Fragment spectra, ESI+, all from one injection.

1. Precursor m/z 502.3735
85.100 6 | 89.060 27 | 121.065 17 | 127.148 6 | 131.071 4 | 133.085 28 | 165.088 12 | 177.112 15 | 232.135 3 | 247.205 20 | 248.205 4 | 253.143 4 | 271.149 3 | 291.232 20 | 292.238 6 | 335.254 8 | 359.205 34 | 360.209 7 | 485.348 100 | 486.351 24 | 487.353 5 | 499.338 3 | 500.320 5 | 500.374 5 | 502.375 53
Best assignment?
Likely formula C27H48O7 ([M+NH4]+, ion C27H52NO7+). tR 383 s.
Candidates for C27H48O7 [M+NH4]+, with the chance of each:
CCCCCCC(C)(C)c1ccc(OCCOCCOCCOCCOCCOCCO)cc1 (0.50)
something else (0.50)
Annotated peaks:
85.100: C6H13+
121.065: C8H9O+
127.148: C9H19+
247.205: C17H27O+
253.143: C14H21O4+
359.205: C18H31O7+ (C9H21N lost)
485.348: C27H49O7+ (NH3 lost)
502.375: C27H52NO7+ (precursor)

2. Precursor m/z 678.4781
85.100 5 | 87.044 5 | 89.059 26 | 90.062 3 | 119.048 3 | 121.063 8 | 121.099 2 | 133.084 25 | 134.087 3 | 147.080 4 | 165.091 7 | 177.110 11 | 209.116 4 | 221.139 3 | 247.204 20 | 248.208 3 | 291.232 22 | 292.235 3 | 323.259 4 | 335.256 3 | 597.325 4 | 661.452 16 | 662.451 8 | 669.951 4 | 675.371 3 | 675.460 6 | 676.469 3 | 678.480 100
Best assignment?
Likely formula C35H64O11 ([M+NH4]+, ion C35H68NO11+). tR 381 s.
Candidates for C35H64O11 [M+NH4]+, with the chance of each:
CCCCCCCCCc1ccc(OCCOCCOCCOCCOCCOCCOCCOCCOCCOCCO)cc1 (0.27)
CCCCCCC(C)(C)c1ccc(OCCOCCOCCOCCOCCOCCOCCOCCOCCOCCO)cc1 (0.16)
CC(C)CC(C)CC(C)c1ccc(OCCOCCOCCOCCOCCOCCOCCOCCOCCOCCO)cc1 (0.04)
something else (0.53)
Annotated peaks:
85.100: C6H13+
87.044: C4H7O2+
89.059: C4H9O2+
119.048: C8H7O+
147.080: C10H11O+
165.091: C10H13O2+
209.116: C12H17O3+
221.139: C13H19NO2+•
247.204: C17H27O+
291.232: C19H31O2+
323.259: C20H35O3+
335.256: C21H35O3+
661.452: C35H65O11+ (NH3 lost)
678.480: C35H68NO11+ (precursor)

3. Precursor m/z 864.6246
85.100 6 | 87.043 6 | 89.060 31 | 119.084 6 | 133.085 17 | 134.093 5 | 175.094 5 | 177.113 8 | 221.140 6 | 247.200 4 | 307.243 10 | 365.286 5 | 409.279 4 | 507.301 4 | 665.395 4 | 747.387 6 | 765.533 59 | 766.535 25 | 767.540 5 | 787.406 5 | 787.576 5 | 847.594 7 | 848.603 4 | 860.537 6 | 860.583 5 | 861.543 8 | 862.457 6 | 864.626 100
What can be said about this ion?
Tentative composition C42H90NO16+. tR 388 s.
Candidates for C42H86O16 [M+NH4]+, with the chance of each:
CCCCCCCCCCCCOCCOCCOCCOCCOCCOCCOCCOCCOCCOCCOCCOCCOCCOCCOCCO (0.20)
CCCCCCCCOC(COCCOCCOCCOCCOCCOCCOCCO)CC(CO)OCC(C)OCC(C)OCC(C)OCC(C)OCC(C)O (0.03)
something else (0.77)
Annotated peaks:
89.060: C4H9O2+
133.085: C6H13O3+
221.140: C13H19NO2+•
307.243: C23H31+
409.279: C20H41O8+
665.395: C29H61O16+ (C13H29N lost)
765.533: C40H77O13+ (C2H13NO3 lost)
787.576: C40H83O14+ (C2H7NO2 lost)
847.594: C42H87O16+ (NH3 lost)
864.626: C42H90NO16+ (precursor)

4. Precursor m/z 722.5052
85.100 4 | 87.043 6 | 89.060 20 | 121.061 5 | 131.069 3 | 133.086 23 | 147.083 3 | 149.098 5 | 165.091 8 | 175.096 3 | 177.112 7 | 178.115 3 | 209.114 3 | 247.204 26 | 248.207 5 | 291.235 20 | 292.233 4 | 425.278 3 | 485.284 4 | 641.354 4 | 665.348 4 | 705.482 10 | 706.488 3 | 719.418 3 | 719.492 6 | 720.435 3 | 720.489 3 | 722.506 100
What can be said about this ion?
Tentatively CCCCCCCCCc1ccc(OCCOCCOCCOCCOCCOCCOCCOCCOCCOCCOCCO)cc1 (C37H68O12, [M+NH4]+). tR 380 s.

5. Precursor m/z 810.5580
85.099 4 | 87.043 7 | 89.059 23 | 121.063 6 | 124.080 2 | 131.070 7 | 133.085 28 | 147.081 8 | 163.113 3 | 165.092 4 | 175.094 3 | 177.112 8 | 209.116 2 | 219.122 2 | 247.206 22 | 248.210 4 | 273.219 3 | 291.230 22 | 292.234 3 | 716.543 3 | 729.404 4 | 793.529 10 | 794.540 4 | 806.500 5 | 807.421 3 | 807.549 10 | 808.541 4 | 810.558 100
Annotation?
[M+NH4]+ of C41H76O14; a weak lead is CCCCCCCCCc1ccc(OCCOCCOCCOCCOCCOCCOCCOCCOCCOCCOCCOCCOCCO)cc1 or something close to it. tR 380 s.
Candidates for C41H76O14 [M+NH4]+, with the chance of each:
CCCCCCCCCc1ccc(OCCOCCOCCOCCOCCOCCOCCOCCOCCOCCOCCOCCOCCO)cc1 (0.23)
CCCCCCC(C)(C)c1ccc(OCCOCCOCCOCCOCCOCCOCCOCCOCCOCCOCCOCCOCCO)cc1 (0.05)
CCC(C)CCC(CC)c1ccc(OCCOCCOCCOCCOCCOCCOCCOCCOCCOCCOCCOCCOCCO)cc1 (0.05)
CCCCCC(C)(CC)c1ccc(OCCOCCOCCOCCOCCOCCOCCOCCOCCOCCOCCOCCOCCO)cc1 (0.03)
something else (0.64)
Annotated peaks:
87.043: C4H7O2+
89.059: C4H9O2+
131.070: C6H11O3+
133.085: C6H13O3+
147.081: C10H11O+
209.116: C12H17O3+
219.122: C10H19O5+
247.206: C17H27O+
273.219: C19H29O+
291.230: C19H31O2+
793.529: C41H77O14+ (NH3 lost)
810.558: C41H80NO14+ (precursor)

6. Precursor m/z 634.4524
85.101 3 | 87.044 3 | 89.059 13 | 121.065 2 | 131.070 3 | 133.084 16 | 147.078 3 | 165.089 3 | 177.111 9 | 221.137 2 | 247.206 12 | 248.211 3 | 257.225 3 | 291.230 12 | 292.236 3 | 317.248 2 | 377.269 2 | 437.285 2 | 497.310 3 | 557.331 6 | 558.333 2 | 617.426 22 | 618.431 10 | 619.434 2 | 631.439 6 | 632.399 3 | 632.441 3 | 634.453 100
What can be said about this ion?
Tentatively Nonoxynol-9, CCCCCCCCCc1ccc(OCCOCCOCCOCCOCCOCCOCCOCCOCCO)cc1 (C33H60O10, [M+NH4]+). tR 382 s.
Candidates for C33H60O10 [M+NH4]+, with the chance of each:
Nonoxynol-9, CCCCCCCCCc1ccc(OCCOCCOCCOCCOCCOCCOCCOCCOCCO)cc1 (0.68)
CCC(C)CC(C)(CC)c1ccc(OCCOCCOCCOCCOCCOCCOCCOCCOCCO)cc1 (0.05)
CCC(C)CCC(CC)c1ccc(OCCOCCOCCOCCOCCOCCOCCOCCOCCO)cc1 (0.05)
CCCCCCC(C)(C)c1ccc(OCCOCCOCCOCCOCCOCCOCCOCCOCCO)cc1 (0.03)
something else (0.19)
Annotated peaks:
85.101: C6H13+
87.044: C4H7O2+
89.059: C4H9O2+
121.065: C8H9O+
131.070: C6H11O3+
221.137: C10H21O5+
247.206: C17H27O+
257.225: C19H29+
291.230: C19H31O2+
317.248: C21H33O2+
617.426: C33H61O10+ (NH3 lost)
634.453: C33H64NO10+ (precursor)

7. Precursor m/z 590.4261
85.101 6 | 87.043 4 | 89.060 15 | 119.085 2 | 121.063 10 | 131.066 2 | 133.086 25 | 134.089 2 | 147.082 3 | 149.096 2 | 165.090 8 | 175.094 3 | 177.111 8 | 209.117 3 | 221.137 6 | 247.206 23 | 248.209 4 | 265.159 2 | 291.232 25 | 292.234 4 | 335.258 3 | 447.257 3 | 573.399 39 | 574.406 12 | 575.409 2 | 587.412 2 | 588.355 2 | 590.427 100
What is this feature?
[M+NH4]+ of C31H56O9; a weak lead is CCCCCCCCCc1ccc(OCCOCCOCCOCCOCCOCCOCCOCCO)cc1 or something close to it. tR 383 s.
Candidates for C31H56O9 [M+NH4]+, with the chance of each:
CCCCCCC(C)(C)c1ccc(OCCOCCOCCOCCOCCOCCOCCOCCO)cc1 (0.19)
CCCCCCCCCc1ccc(OCCOCCOCCOCCOCCOCCOCCOCCO)cc1 (0.18)
something else (0.63)
Annotated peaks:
85.101: C6H13+
87.043: C4H7O2+
119.085: C9H11+
149.096: C10H13O+
209.117: C12H17O3+
247.206: C17H27O+
265.159: C19H21O+
291.232: C19H31O2+
447.257: C22H39O9+ (C9H21N lost)
573.399: C31H57O9+ (NH3 lost)
590.427: C31H60NO9+ (precursor)

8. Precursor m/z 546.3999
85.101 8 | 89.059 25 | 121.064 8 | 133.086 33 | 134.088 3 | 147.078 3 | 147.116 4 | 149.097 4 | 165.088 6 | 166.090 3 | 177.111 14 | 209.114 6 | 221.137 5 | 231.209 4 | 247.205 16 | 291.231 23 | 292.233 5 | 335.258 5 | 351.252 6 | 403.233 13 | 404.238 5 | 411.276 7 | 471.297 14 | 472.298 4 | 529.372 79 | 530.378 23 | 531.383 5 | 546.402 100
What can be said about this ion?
[M+NH4]+ of C29H52O8; a weak lead is CCCCCCCCCc1ccc(OCCOCCOCCOCCOCCOCCOCCO)cc1 or something close to it. tR 384 s.
Candidates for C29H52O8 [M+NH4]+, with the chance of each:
CCCCCCC(C)(C)c1ccc(OCCOCCOCCOCCOCCOCCOCCO)cc1 (0.21)
CCCCCCCCCc1ccc(OCCOCCOCCOCCOCCOCCOCCO)cc1 (0.12)
something else (0.67)
Annotated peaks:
85.101: C6H13+
121.064: C8H9O+
147.116: C11H15+
149.097: C10H13O+
231.209: C17H27+
247.205: C17H27O+
291.231: C19H31O2+
403.233: C20H35O8+ (C9H21N lost)
529.372: C29H53O8+ (NH3 lost)
546.402: C29H56NO8+ (precursor)

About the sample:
Organism: Homo sapiens
Acquired on: maXis impact HD
Method: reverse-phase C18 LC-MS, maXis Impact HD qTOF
Material: stool (fecal swab)
Extract: 90% ethanol-water
Dataset: American Gut Phase 1 - Metabolomics
Keywords: human, stool, fecal, metabolome
Repository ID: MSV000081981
